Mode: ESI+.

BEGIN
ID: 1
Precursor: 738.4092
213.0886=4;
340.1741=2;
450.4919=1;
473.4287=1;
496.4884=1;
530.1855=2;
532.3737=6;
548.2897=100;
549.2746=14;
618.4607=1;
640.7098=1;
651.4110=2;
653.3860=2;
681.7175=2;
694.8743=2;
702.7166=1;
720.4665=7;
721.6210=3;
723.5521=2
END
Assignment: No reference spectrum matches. Tentative formulas, best first: C33H67NNaO11P2+ 0.34. RT 1710 s.

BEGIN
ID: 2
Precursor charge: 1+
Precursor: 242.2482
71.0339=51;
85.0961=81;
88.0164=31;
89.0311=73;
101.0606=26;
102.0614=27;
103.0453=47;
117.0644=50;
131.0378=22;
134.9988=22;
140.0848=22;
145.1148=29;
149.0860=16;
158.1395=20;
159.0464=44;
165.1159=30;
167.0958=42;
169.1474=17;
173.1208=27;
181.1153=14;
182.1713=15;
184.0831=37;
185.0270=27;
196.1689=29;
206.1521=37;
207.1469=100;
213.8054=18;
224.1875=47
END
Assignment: Tentative composition C15H32NO+. A better scan would help confirm this. Much of the strong signal is not assigned to this ion. RT 1709 s.

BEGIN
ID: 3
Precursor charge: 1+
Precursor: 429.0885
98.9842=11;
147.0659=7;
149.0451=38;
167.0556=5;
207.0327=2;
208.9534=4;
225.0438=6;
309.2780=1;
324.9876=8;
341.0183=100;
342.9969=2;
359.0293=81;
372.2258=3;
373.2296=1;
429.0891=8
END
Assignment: Reads as siloxane background ion. Confidence 0.95. RT 1717 s.

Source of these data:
Organism: Homo sapiens
MS platform: LTQ Orbitrap Velos
Material: Calu-3 2B4 cells
Time: 12 hours
Treatment: mock infection
Method: lipidomics, positive mode
Data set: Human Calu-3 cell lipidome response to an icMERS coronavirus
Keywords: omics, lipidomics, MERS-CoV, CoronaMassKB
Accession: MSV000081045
